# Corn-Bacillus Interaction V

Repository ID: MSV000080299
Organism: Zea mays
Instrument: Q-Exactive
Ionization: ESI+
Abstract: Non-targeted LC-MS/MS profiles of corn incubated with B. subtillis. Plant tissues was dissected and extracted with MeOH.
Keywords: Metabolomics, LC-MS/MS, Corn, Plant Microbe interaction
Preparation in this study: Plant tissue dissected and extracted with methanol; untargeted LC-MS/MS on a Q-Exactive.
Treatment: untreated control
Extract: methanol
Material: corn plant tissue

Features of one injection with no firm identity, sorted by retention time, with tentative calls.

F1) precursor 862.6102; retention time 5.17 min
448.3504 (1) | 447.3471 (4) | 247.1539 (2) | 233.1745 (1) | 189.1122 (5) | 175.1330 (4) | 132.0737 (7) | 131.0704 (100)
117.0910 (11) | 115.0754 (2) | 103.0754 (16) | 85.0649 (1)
Best ion formula, uncertain: C42H88NO16+.
Candidates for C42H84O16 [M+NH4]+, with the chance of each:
- CC(O)COC(C)COC(C)COC(C)COC(C)COC(C)COC(C)COC(C)COC(C)COC(C)COC(C)COC(C)COC(C)COC(C)C(=O)O (in silico) 0.08
- CC(O)COC(C)COC(C)COC(C)COC(C)COC(C)COC(C)COC(C)COC(C)COC(C)COC(C)COC(C)COC(C)COCCC(=O)O 0.05
- not listed 0.87
Peak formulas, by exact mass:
- 103.0754: C5H11O2+
- 117.0910: C6H13O2+
- 131.0704: C6H11O3+
- 189.1122: C9H17O4+
- 447.3471: C28H47O4+

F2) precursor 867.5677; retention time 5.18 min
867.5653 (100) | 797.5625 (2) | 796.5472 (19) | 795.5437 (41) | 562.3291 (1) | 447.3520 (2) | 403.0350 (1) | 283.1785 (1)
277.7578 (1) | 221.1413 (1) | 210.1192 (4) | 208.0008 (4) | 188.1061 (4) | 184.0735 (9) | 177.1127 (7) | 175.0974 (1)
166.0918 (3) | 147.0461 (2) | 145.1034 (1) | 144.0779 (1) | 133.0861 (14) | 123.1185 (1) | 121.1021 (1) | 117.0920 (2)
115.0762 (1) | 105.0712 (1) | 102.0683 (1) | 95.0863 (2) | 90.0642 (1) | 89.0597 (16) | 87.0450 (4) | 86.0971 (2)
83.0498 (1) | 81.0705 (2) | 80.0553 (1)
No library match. No confident formula. Small ions: 95.0863 C7H11+, 89.0597 C4H9O2+, 87.0450 C4H7O2+. Commonly read as 89.0597 (polyethylene glycol unit), though other structures fit.

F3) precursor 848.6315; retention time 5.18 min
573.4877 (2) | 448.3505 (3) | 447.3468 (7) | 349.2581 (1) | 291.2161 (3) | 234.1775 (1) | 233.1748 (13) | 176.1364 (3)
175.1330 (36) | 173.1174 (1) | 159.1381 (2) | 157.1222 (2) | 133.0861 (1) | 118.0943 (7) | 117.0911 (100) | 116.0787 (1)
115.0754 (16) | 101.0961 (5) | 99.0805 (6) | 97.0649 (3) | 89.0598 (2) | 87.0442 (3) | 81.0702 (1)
[M+NH4]+ of C42H86O15, probably CC(O)COC(C)COC(C)COC(C)COC(C)COC(C)COC(C)COC(C)COC(C)COC(C)COC(C)COC(C)COC(C)COC(C)CO. Class: Organooxygen compounds.
Candidates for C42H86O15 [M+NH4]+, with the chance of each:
- CC(O)COC(C)COC(C)COC(C)COC(C)COC(C)COC(C)COC(C)COC(C)COC(C)COC(C)COC(C)COC(C)COC(C)CO 0.78
- not listed 0.22
Peak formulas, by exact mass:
- 99.0805: C6H11O+
- 101.0961: C6H13O+
- 115.0754: C6H11O2+
- 117.0911: C6H13O2+
- 175.1330: C9H19O3+
- 233.1748: C12H25O4+
- 447.3468: C28H47O4+

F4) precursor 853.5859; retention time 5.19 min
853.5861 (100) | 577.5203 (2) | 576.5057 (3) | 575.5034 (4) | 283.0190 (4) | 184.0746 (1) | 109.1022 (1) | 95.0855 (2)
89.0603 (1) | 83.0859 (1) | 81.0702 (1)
Composition C42H86NaO15+; not identified further. Class: Organooxygen compounds. Another ion of the same compound would help confirm this.
Peak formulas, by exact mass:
- 81.0702: C6H9+
- 83.0859: C6H11+
- 89.0603: C4H9O2+
- 95.0855: C7H11+
- 109.1022: C8H13+
- 577.5203: C35H70NaO4+
- 853.5861: C42H86NaO15+ precursor

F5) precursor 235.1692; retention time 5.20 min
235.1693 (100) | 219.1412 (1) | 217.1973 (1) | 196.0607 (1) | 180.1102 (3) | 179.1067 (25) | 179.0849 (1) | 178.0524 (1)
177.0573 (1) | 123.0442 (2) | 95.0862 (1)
C15H23O2+; most likely C15H22O2 as [M+H]+. No structure assigned. This scan alone may not settle the call.
Peak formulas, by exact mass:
- 123.0442: C7H7O2+
- 179.1067: C11H15O2+ (loss of C4H8)
- 235.1693: C15H23O2+ precursor

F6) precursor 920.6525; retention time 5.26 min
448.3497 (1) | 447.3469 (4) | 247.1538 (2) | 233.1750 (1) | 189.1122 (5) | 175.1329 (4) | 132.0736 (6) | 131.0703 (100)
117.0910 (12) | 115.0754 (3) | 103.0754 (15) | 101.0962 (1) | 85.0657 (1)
Best ion formula, uncertain: C45H94NO17+.
Candidates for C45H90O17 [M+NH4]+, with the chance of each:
- CC(O)COC(C)COC(C)COC(C)COC(C)COC(C)COC(C)COC(C)COC(C)COC(C)COC(C)COC(C)COC(C)COC(C)COC(C)C(=O)O (in silico) 0.12
- CC(O)COC(C)COC(C)COC(C)COC(C)COC(C)COC(C)COC(C)COC(C)COC(C)COC(C)COC(C)COC(C)COC(C)COCCC(=O)O 0.05
- not listed 0.83
Peak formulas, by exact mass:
- 103.0754: C5H11O2+
- 117.0910: C6H13O2+
- 131.0703: C6H11O3+
- 175.1329: C9H19O3+
- 189.1122: C9H17O4+
- 447.3469: C28H47O4+

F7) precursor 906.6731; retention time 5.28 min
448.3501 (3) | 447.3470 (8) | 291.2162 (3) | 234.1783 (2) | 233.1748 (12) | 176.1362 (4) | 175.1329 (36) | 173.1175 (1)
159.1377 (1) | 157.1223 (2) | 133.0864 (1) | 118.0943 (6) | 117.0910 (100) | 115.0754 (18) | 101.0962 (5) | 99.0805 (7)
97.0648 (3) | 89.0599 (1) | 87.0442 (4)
[M+NH4]+ of C45H92O16, probably CC(O)COC(C)COC(C)COC(C)COC(C)COC(C)COC(C)COC(C)COC(C)COC(C)COC(C)COC(C)COC(C)COC(C)COC(C)CO. Class: Organooxygen compounds.
Candidates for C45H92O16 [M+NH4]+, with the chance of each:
- CC(O)COC(C)COC(C)COC(C)COC(C)COC(C)COC(C)COC(C)COC(C)COC(C)COC(C)COC(C)COC(C)COC(C)COC(C)CO 0.77
- not listed 0.23
Peak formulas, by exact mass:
- 87.0442: C4H7O2+
- 99.0805: C6H11O+
- 101.0962: C6H13O+
- 115.0754: C6H11O2+
- 117.0910: C6H13O2+
- 175.1329: C9H19O3+
- 233.1748: C12H25O4+
- 447.3470: C28H47O4+

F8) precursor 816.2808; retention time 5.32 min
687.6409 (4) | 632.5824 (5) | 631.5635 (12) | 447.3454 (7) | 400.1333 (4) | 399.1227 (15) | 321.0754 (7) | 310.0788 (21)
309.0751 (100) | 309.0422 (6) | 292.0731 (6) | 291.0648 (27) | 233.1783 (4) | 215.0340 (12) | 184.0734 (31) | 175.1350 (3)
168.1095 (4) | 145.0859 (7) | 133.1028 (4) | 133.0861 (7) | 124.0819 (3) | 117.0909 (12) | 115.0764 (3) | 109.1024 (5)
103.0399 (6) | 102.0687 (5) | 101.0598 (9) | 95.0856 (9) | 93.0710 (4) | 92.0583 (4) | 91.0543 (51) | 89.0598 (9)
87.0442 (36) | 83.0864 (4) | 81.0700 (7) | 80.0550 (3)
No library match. No confident formula. Small ions: 95.0856 C7H11+, 91.0543 C7H7+, 89.0598 C4H9O2+, 87.0442 C4H7O2+, 81.0700 C6H9+. Commonly read as 91.0543 (benzyl or tropylium), though other structures fit.

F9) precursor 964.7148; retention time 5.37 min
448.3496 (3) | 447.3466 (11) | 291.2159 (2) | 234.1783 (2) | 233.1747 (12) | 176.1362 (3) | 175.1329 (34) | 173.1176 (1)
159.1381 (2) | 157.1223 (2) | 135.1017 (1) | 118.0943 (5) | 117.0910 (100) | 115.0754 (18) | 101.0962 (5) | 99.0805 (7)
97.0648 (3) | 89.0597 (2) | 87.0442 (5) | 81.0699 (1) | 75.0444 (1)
[M+NH4]+ of C48H98O17, probably CC(O)COC(C)COC(C)COC(C)COC(C)COC(C)COC(C)COC(C)COC(C)COC(C)COC(C)COC(C)COC(C)COC(C)COC(C)COC(C)CO. Class: Organooxygen compounds.
Candidates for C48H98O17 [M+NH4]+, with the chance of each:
- CC(O)COC(C)COC(C)COC(C)COC(C)COC(C)COC(C)COC(C)COC(C)COC(C)COC(C)COC(C)COC(C)COC(C)COC(C)COC(C)CO 0.75
- not listed 0.25
Peak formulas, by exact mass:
- 87.0442: C4H7O2+
- 99.0805: C6H11O+
- 101.0962: C6H13O+
- 115.0754: C6H11O2+
- 117.0910: C6H13O2+
- 175.1329: C9H19O3+
- 233.1747: C12H25O4+
- 447.3466: C28H47O4+

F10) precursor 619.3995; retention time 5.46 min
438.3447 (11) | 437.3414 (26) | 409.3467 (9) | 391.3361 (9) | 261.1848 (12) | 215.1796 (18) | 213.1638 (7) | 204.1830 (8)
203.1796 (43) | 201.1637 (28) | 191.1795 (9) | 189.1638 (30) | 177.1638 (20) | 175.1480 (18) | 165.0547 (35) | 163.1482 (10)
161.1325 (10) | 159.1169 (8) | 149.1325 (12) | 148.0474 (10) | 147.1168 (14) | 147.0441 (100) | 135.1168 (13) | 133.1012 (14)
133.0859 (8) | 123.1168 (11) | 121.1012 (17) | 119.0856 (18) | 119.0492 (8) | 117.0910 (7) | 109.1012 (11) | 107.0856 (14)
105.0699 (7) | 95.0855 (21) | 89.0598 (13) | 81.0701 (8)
Tentatively 3-O-cis-Coumaroylmaslinic acid, CC1(C)CCC2(C(=O)O)CCC3(C)C(=CCC4C5(C)CC(O)C(OC(=O)C=Cc6ccc(O)cc6)C(C)(C)C5CCC43C)C2C1 or a related isomer (C39H54O6, [M+H]+). Class: Prenol lipids.
Candidates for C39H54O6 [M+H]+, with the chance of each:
- 3-O-cis-Coumaroylmaslinic acid, CC1(C)CCC2(C(=O)O)CCC3(C)C(=CCC4C5(C)CC(O)C(OC(=O)C=Cc6ccc(O)cc6)C(C)(C)C5CCC43C)C2C1 0.17
- CC1CCC2(C(=O)O)CCC3(C)C(=CCC4C5(C)CC(O)C(OC(=O)C=Cc6ccc(O)cc6)C(C)(C)C5CCC43C)C2C1C 0.09
- not listed 0.74
Peak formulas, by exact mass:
- 81.0701: C6H9+
- 95.0855: C7H11+
- 105.0699: C8H9+
- 107.0856: C8H11+
- 109.1012: C8H13+
- 117.0910: C6H13O2+
- 119.0492: C8H7O+
- 119.0856: C9H11+
- 121.1012: C9H13+
- 123.1168: C9H15+
- 133.1012: C10H13+
- 135.1168: C10H15+
- 147.0441: C9H7O2+
- 147.1168: C11H15+
- 149.1325: C11H17+
- 159.1169: C12H15+
- 161.1325: C12H17+
- 163.1482: C12H19+
- 165.0547: C9H9O3+
- 175.1480: C13H19+
- 177.1638: C13H21+
- 189.1638: C14H21+
- 191.1795: C14H23+
- 201.1637: C15H21+
- 203.1796: C15H23+
- 213.1638: C16H21+
- 215.1796: C16H23+
- 261.1848: C17H25O2+
- 391.3361: C29H43+
- 409.3467: C29H45O+
- 437.3414: C30H45O2+

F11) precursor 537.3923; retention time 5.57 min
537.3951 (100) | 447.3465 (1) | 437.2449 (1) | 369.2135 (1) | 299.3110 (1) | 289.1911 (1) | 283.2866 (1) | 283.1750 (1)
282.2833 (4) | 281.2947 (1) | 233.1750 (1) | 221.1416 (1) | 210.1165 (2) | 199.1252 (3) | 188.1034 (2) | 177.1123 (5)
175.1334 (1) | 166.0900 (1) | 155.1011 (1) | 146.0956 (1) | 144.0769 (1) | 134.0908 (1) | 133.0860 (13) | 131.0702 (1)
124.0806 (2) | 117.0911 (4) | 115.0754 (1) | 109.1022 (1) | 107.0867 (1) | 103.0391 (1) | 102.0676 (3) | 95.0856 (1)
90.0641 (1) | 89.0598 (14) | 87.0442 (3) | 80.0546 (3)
Best ion formula, uncertain: C35H53O4+. This scan alone may not settle the call.
Peak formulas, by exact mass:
- 87.0442: C4H7O2+
- 95.0856: C7H11+
- 103.0391: C4H7O3+
- 109.1022: C8H13+
- 115.0754: C6H11O2+
- 117.0911: C6H13O2+
- 131.0702: C6H11O3+
- 175.1334: C9H19O3+
- 233.1750: C12H25O4+
- 447.3465: C28H47O4+ (loss of C7H6)
- 537.3951: C35H53O4+ precursor

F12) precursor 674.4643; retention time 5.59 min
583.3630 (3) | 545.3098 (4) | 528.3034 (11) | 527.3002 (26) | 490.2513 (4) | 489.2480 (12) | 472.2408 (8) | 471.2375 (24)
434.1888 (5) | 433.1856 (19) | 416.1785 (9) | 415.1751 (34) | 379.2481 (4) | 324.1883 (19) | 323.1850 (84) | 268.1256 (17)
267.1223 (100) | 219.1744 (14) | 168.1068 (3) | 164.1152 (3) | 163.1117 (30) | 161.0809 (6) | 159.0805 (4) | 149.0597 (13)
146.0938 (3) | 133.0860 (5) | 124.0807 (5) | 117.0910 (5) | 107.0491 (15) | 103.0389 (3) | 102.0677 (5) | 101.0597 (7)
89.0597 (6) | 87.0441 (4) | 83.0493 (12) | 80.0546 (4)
[M+NH4]+ of C39H60O8, probably CC(C)(C)c1cc(CCC(=O)OCC(CO)(CO)COC(=O)CCc2cc(C(C)(C)C)c(O)c(C(C)(C)C)c2)cc(C(C)(C)C)c1O. Class: Benzene and substituted derivatives.
Candidates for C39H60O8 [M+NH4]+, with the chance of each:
- CC(C)(C)c1cc(CCC(=O)OCC(CO)(CO)COC(=O)CCc2cc(C(C)(C)C)c(O)c(C(C)(C)C)c2)cc(C(C)(C)C)c1O 0.75
- not listed 0.25
Peak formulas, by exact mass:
- 83.0493: C5H7O+
- 87.0441: C4H7O2+
- 101.0597: C5H9O2+
- 107.0491: C7H7O+ hydroxybenzyl
- 117.0910: C6H13O2+
- 149.0597: C9H9O2+
- 161.0809: C7H13O4+
- 163.1117: C11H15O+
- 219.1744: C15H23O+
- 267.1223: C14H19O5+
- 323.1850: C18H27O5+
- 433.1856: C23H29O8+
- 489.2480: C27H37O8+
- 545.3098: C31H45O8+

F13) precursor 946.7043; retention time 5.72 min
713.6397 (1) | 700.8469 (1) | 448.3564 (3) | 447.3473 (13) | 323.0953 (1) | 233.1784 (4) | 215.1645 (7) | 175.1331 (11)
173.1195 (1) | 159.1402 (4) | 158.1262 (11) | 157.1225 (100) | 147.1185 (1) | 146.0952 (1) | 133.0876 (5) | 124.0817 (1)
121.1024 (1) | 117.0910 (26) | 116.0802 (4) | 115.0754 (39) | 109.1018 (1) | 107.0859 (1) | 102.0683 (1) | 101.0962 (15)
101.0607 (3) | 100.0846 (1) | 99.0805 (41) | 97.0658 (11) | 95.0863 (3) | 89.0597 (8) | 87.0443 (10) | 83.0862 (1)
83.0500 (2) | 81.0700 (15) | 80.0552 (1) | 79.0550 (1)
Best ion formula, uncertain: C48H100NO16+.
Candidates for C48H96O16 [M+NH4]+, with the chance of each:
- C=CCOCC(C)OCC(C)OCC(C)OCC(C)OCC(C)OCC(C)OCC(C)OCC(C)OCC(C)OCC(C)OCC(C)OCC(C)OCC(C)OCC(C)OCC(C)O (in silico) 0.10
- C=CCOC(C)COC(C)COC(C)COC(C)COC(C)COC(C)COC(C)COC(C)COC(C)COC(C)COC(C)COC(C)COC(C)COC(C)COC(C)CO (in silico) 0.04
- not listed 0.86
Peak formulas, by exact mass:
- 81.0700: C6H9+
- 87.0443: C4H7O2+
- 89.0597: C4H9O2+
- 97.0658: C6H9O+
- 99.0805: C6H11O+
- 101.0962: C6H13O+
- 115.0754: C6H11O2+
- 117.0910: C6H13O2+
- 157.1225: C9H17O2+
- 175.1331: C9H19O3+
- 215.1645: C12H23O3+
- 447.3473: C28H47O4+

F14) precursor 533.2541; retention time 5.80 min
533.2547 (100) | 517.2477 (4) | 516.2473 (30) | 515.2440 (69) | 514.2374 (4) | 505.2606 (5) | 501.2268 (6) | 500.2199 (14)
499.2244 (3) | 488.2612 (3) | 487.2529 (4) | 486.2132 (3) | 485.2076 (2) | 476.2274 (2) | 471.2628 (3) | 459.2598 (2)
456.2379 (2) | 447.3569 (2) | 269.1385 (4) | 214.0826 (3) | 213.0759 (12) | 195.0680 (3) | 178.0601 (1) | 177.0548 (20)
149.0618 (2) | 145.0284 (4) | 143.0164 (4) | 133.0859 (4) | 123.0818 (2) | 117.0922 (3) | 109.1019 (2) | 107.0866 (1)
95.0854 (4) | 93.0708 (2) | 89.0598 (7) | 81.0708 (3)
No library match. Formula candidates: C24H41N2O9S+ (score 0.25, explains 93%). Mass differences fit H2O to 515.2440. Small ions: 95.0854 C7H11+, 89.0598 C4H9O2+.

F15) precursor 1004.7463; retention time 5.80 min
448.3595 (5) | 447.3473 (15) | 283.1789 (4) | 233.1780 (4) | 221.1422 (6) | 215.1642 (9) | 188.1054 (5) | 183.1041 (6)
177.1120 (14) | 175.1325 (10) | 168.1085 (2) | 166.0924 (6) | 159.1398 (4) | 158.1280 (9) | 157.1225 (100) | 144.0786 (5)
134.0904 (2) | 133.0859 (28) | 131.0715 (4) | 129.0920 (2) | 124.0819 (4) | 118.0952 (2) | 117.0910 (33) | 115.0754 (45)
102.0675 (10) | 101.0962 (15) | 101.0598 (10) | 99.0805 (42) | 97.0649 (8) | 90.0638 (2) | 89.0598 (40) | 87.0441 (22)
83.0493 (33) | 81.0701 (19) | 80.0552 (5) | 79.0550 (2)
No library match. No confident formula. Small ions: 89.0598 C4H9O2+, 87.0441 C4H7O2+, 81.0701 C6H9+. Commonly read as 89.0598 (polyethylene glycol unit), though other structures fit.

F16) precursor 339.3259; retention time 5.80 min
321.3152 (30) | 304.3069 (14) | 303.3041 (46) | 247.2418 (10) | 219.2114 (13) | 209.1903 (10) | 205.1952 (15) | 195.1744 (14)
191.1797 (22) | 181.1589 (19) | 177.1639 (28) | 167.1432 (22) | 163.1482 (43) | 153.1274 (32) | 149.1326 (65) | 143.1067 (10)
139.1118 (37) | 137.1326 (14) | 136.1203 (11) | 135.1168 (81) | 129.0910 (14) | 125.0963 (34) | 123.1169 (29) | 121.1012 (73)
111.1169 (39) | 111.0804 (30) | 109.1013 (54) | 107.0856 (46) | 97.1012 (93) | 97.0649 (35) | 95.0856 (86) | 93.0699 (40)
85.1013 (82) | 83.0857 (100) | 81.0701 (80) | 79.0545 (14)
Tentatively the lipid FA 18:1 ester of butanol (C22H42O2, [M+H]+).
Peak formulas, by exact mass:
- 79.0545: C6H7+
- 81.0701: C6H9+
- 83.0857: C6H11+
- 85.1013: C6H13+
- 93.0699: C7H9+
- 95.0856: C7H11+
- 97.0649: C6H9O+
- 97.1012: C7H13+
- 107.0856: C8H11+
- 109.1013: C8H13+
- 111.0804: C7H11O+
- 111.1169: C8H15+
- 121.1012: C9H13+
- 123.1169: C9H15+
- 125.0963: C8H13O+
- 129.0910: C7H13O2+
- 135.1168: C10H15+
- 137.1326: C10H17+
- 139.1118: C9H15O+
- 143.1067: C8H15O2+
- 149.1326: C11H17+
- 153.1274: C10H17O+
- 163.1482: C12H19+
- 167.1432: C11H19O+
- 177.1639: C13H21+
- 181.1589: C12H21O+
- 195.1744: C13H23O+
- 209.1903: C14H25O+
- 303.3041: C22H39+ (loss of 2 H2O)
- 321.3152: C22H41O+ (loss of H2O)
